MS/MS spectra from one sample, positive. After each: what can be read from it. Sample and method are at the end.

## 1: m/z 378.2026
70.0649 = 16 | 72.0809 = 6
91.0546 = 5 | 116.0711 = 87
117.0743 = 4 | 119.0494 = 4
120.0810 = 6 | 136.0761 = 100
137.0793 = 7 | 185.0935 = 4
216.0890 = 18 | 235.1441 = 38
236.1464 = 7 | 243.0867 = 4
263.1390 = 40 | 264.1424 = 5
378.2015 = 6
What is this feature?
[M+H]+ of C19H27N3O5; a weak lead is Tyr-Val-Pro, CC(C)C(NC(=O)C(N)Cc1ccc(O)cc1)C(=O)N1CCCC1C(=O)O or something close to it. Class: Carboxylic acids and derivatives. Eluted at 252 s.
Possible structures for C19H27N3O5 [M+H]+ (probability): Val-Tyr-Pro, CC(C)C(N)C(=O)NC(Cc1ccc(O)cc1)C(=O)N1CCCC1C(=O)O 27% | Tyr-Val-Pro, CC(C)C(NC(=O)C(N)Cc1ccc(O)cc1)C(=O)N1CCCC1C(=O)O 20% | none of these 53%
Fragment ions: m/z 70.0649 C4H8N+ | m/z 72.0809 C4H10N+ | m/z 91.0546 C7H7+ | m/z 116.0711 C5H10NO2+ | m/z 120.0810 C8H10N+ | m/z 136.0761 C8H10NO+ | m/z 216.0890 C12H12N2O2+• | m/z 235.1441 C13H19N2O2+ (loss of C6H9NO3) | m/z 263.1390 C14H19N2O3+ (loss of C5H9NO2) | m/z 378.2015 precursor

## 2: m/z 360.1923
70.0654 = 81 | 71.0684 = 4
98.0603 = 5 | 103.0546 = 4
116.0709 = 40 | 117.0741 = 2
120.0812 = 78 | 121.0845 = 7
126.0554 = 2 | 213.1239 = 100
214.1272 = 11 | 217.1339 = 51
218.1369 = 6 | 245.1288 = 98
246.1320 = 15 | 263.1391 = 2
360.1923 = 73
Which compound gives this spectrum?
[M+H]+ of C19H25N3O4; probably Phe-Pro-Pro, NC(Cc1ccccc1)C(=O)N1CCCC1C(=O)N1CCCC1C(=O)O or a near isomer. Class: Polypeptides. Eluted at 254 s.
Possible structures for C19H25N3O4 [M+H]+ (probability): Phe-Pro-Pro, NC(Cc1ccccc1)C(=O)N1CCCC1C(=O)N1CCCC1C(=O)O 75% | none of these 25%
Fragment ions: m/z 70.0654 C4H8N+ | m/z 98.0603 C5H8NO+ | m/z 116.0709 C5H10NO2+ | m/z 120.0812 C8H10N+ | m/z 213.1239 C10H17N2O3+ (loss of C9H9NO) | m/z 217.1339 C13H17N2O+ (loss of C6H9NO3) | m/z 245.1288 C14H17N2O2+ (loss of C5H9NO2) | m/z 360.1923 precursor

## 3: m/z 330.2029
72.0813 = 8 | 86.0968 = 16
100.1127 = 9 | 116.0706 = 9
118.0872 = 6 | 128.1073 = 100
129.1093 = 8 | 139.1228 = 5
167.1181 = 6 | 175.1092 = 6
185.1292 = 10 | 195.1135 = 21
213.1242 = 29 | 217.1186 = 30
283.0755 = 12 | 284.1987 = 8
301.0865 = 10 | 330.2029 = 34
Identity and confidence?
C15H28N3O5+; most likely C15H27N3O5 as [M+H]+. No structure assigned. Class: Carboxylic acids and derivatives. Eluted at 258 s.
Fragment ions: m/z 72.0813 C4H10N+ | m/z 86.0968 C5H12N+ | m/z 100.1127 C6H14N+ | m/z 116.0706 C5H10NO2+ | m/z 118.0872 C5H12NO2+ | m/z 128.1073 C7H14NO+ | m/z 139.1228 C8H15N2+ (loss of C7H13NO5) | m/z 167.1181 C9H15N2O+ (loss of C6H13NO4) | m/z 185.1292 C9H17N2O2+ (loss of C6H11NO3) | m/z 195.1135 C10H15N2O2+ (loss of C5H13NO3) | m/z 213.1242 C10H17N2O3+ (loss of C5H11NO2) | m/z 217.1186 C9H17N2O4+ (loss of C6H11NO) | m/z 330.2029 precursor

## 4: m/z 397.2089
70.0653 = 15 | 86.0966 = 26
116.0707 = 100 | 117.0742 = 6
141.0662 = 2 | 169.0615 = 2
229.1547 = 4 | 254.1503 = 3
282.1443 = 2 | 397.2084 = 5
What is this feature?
C18H29N4O6+; most likely C18H28N4O6 as [M+H]+. No structure assigned. Class: Polypeptides. Eluted at 264 s.
Possible structures for C18H28N4O6 [M+H]+ (probability): CC(C)CC(NC(=O)CNC(=O)C1CCC(=O)N1)C(=O)N1CCCC1C(=O)O (in silico) 14% | CCC(C)C(NC(=O)CNC(=O)C1CCC(=O)N1)C(=O)N1CCCC1C(=O)O (in silico) 6% | none of these 80%
Fragment ions: m/z 70.0653 C4H8N+ | m/z 86.0966 C5H12N+ | m/z 116.0707 C5H10NO2+ | m/z 397.2084 precursor

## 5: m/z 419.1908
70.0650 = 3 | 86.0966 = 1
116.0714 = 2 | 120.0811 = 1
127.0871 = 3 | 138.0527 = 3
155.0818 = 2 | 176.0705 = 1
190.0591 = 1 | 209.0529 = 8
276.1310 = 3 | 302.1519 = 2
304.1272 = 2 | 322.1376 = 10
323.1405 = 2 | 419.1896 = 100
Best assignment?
C18H28N4NaO6+; most likely C18H28N4O6 as [M+Na]+. No structure assigned. Class: Polypeptides. Eluted at 264 s.
Possible structures for C18H28N4O6 [M+Na]+ (probability): CCC(C)C(NC(=O)CNC(=O)C1CCC(=O)N1)C(=O)N1CCCC1C(=O)O (in silico) 12% | CC(C)CC(NC(=O)CNC(=O)C1CCC(=O)N1)C(=O)N1CCCC1C(=O)O (in silico) 5% | none of these 83%
Fragment ions: m/z 70.0650 C4H8N+ | m/z 86.0966 C5H12N+ | m/z 116.0714 C5H10NO2+ | m/z 120.0811 C8H10N+ | m/z 127.0871 C6H11N2O+ | m/z 138.0527 C5H9NNaO2+ | m/z 155.0818 C7H11N2O2+ | m/z 176.0705 C10H10NO2+ | m/z 190.0591 C7H9N3NaO2+ | m/z 209.0529 C7H10N2NaO4+ | m/z 304.1272 C13H19N3NaO4+ (loss of C5H9NO2) | m/z 322.1376 C13H21N3NaO5+ (loss of C5H7NO) | m/z 419.1896 precursor

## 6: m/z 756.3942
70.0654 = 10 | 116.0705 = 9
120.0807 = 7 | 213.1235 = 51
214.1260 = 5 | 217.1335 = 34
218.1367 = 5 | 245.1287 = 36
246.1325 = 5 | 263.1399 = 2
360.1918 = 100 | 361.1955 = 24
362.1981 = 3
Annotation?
Tentative composition C37H54N7O10+. Class: Polypeptides. Eluted at 264 s.
Fragment ions: m/z 70.0654 C4H8N+ | m/z 116.0705 C5H10NO2+ | m/z 120.0807 C8H10N+ | m/z 213.1235 C10H17N2O3+ | m/z 217.1335 C13H17N2O+ | m/z 245.1287 C14H17N2O2+ | m/z 360.1918 C19H26N3O4+

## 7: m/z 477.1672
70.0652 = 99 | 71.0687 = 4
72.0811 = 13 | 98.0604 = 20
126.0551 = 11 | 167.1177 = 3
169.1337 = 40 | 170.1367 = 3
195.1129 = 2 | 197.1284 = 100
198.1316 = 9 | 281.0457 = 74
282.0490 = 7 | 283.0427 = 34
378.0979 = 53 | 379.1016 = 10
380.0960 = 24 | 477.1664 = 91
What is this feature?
Formula candidates: C26H25N2O7+, score 0.20. Small ions: 169.1337 C9H17N2O+, 126.0551 C6H8NO2+, 98.0604 C5H8NO+, 72.0811 C4H10N+, 70.0652 C4H8N+. Often a marker: 70.0652 (proline immonium); isomers are possible. Eluted at 267 s.

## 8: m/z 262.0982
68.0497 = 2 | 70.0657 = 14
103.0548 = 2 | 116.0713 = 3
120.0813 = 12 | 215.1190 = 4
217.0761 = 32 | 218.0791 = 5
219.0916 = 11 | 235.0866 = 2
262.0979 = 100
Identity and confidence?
Tentatively 10H-indolo[3,2-b]quinoline-11-carboxamide, NC(=O)c1c2ccccc2nc2c1[nH]c1ccccc12 (C16H11N3O, [M+H]+). Eluted at 269 s.
Possible structures for C16H11N3O [M+H]+ (probability): 10H-indolo[3,2-b]quinoline-11-carboxamide, NC(=O)c1c2ccccc2nc2c1[nH]c1ccccc12 61% | none of these 39%
Fragment ions: m/z 68.0497 C4H6N+ (loss of C12H6N2O) | m/z 103.0548 C8H7+ (loss of C8H5N3O) | m/z 217.0761 C15H9N2+ (loss of CH3NO) | m/z 219.0916 C15H11N2+ (loss of HNCO) | m/z 235.0866 C15H11N2O+ (loss of HCN) | m/z 262.0979 precursor

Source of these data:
Species: Burkholderia
Instrument: impact
Preparation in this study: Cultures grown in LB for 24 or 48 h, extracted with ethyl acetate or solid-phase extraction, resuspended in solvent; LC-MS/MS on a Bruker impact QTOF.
Extract: solid-phase extraction
Time: 48 h
Strain: Burkholderia multivorans CF-1
Medium: LB
Data set: Burkholderia trimethoprim LB
